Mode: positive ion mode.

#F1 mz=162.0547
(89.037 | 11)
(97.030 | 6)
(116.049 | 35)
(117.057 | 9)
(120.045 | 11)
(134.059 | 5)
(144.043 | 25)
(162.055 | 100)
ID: Composition C9H8NO2+; not identified further. May be an in-source fragment. Retention time: 77 s.

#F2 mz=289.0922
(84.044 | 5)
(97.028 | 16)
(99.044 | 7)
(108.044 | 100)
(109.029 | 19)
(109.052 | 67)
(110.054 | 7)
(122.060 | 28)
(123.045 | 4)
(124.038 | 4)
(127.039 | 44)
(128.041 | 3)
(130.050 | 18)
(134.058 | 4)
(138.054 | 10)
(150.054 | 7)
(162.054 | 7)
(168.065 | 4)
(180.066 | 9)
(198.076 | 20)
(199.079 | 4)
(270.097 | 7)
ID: Composition C12H17O8+; not identified further. A better scan would help confirm this. Much of the strong signal is not assigned to this ion. Retention time: 20 s.

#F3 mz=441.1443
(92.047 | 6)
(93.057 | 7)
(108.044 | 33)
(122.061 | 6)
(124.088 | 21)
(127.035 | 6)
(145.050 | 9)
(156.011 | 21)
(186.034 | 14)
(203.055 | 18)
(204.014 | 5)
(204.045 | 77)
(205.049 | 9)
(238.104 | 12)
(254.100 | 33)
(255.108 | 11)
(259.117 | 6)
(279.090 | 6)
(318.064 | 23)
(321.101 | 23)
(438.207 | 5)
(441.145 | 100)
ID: Likely Cc1cc(C)nc(NS(=O)(=O)c2ccc(NC3OC(CO)C(O)C(O)C3O)cc2)n1 (C18H24N4O7S, [M+H]+). Retention time: 60 s.
Possible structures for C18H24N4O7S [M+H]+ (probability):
Cc1cc(C)nc(NS(=O)(=O)c2ccc(NC3OC(CO)C(O)C(O)C3O)cc2)n1, p=74%
none of these, p=26%
Peak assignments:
108.044 C6H6NO+
156.011 C6H6NO2S+
204.014 C6H6NO7+
254.100 C16H16NS+ (C2H9N3O7 lost)
255.108 C10H15N4O4+ (C8H10O3S lost)
318.064 C12H16NO7S+ (C6H9N3 lost)
441.145 C18H25N4O7S+ precursor

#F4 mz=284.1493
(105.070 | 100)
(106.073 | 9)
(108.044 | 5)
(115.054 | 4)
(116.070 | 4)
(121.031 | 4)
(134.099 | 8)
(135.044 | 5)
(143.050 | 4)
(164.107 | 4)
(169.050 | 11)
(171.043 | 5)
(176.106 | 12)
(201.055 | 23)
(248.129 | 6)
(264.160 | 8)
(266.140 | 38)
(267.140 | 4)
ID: Tentatively 3,4,5,6-tetrahydroxy-2-(2-phenylethylamino)hexanal, O=CC(NCCc1ccccc1)C(O)C(O)C(O)CO or a related isomer (C14H21NO5, [M+H]+). Retention time: 38 s.
Possible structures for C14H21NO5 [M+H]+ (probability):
3,4,5,6-tetrahydroxy-2-(2-phenylethylamino)hexanal, O=CC(NCCc1ccccc1)C(O)C(O)C(O)CO, p=10%
OCC1OC(O)C(NCCc2ccccc2)C(O)C1O (in silico), p=4%
none of these, p=86%
Peak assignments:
105.070 C8H9+ (C6H13NO5 lost)
108.044 C6H6NO+ (C8H16O4 lost)
116.070 C5H10NO2+ (C9H12O3 lost)
135.044 C8H7O2+ (C6H15NO3 lost)
164.107 C10H14NO+ (C4H8O4 lost)
169.050 C8H9O4+ (C6H13NO lost)
171.043 C11H7O2+ (C3H15NO3 lost)
176.106 C11H14NO+ (C3H8O4 lost)
248.129 C14H18NO3+ (2 H2O lost)

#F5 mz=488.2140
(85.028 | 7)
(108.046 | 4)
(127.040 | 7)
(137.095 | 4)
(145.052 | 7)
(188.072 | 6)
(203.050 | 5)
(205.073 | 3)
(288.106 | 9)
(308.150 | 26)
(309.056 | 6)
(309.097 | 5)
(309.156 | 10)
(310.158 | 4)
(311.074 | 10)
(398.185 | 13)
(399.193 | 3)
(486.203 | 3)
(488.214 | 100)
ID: Neutral losses: C6H12O6 to 308.150. Fragments with one fitting formula: 85.028 C4H5O2+. Retention time: 55 s.

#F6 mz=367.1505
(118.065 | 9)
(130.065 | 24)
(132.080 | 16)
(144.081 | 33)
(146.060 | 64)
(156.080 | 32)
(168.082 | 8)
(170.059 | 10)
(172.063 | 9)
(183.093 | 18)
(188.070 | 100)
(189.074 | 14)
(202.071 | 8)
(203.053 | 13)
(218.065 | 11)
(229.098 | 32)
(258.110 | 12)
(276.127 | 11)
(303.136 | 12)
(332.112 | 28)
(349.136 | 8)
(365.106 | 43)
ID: [M+H]+ of C17H22N2O7; best candidate, uncertain: 1-beta-D-Glucopyranosyl-L-tryptophan, NC(Cc1cn(C2OC(CO)C(O)C(O)C2O)c2ccccc12)C(=O)O. Class: Nucleoside and nucleotide analogues. Retention time: 51 s.
Possible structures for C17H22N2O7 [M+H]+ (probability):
1-beta-D-Glucopyranosyl-L-tryptophan, NC(Cc1cn(C2OC(CO)C(O)C(O)C2O)c2ccccc12)C(=O)O, p=70%
Tryptophan 2-C-mannoside, NC(Cc1c(C2OC(CO)C(O)C(O)C2O)[nH]c2ccccc12)C(=O)O, p=9%
none of these, p=21%
Peak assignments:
118.065 C8H8N+
130.065 C9H8N+
132.080 C9H10N+
144.081 C10H10N+
146.060 C9H8NO+
156.080 C11H10N+
170.059 C11H8NO+ (C6H15NO6 lost)
188.070 C11H10NO2+ (C6H13NO5 lost)
202.071 C8H12NO5+ (C9H11NO2 lost)
218.065 C8H12NO6+ (C9H11NO lost)
229.098 C13H13N2O2+ (C4H10O5 lost)
258.110 C12H18O6+•
332.112 C17H18NO6+ (H2O + NH3 lost)

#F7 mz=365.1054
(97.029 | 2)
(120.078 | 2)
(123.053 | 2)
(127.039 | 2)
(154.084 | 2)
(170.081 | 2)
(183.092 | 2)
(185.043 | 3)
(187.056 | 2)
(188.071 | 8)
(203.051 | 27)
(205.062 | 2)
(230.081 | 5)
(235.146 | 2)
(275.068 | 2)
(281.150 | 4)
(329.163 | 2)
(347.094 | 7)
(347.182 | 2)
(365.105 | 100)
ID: Ion C12H22NaO11+, likely [M+Na]+ of C12H22O11; structure open. Retention time: 34 s.

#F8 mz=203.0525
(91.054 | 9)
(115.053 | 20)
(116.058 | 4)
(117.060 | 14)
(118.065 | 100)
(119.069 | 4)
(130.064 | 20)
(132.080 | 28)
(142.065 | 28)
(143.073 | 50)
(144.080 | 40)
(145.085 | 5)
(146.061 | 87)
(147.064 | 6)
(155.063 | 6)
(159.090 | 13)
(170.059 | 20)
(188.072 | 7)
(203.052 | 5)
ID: Fragments with one fitting formula: 142.065 C10H8N+, 132.080 C9H10N+, 115.053 C9H7+, 91.054 C7H7+. Retention time: 57 s.

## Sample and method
Source given for the study: food metagenome
MS platform: maXis
Study design: Untargeted metabolomics of diverse complex food samples, including condiments, sauces, spices and sweeteners, extracted with ethanol. The study is a survey of food chemistry with no designed group comparison.
Preparation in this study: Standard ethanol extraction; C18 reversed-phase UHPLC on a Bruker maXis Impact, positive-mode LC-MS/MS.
This injection: method: C18 RP-UHPLC, positive mode, maXis Impact; extract: ethanol
Study: GFOP - Food - Plate10 complex condiments
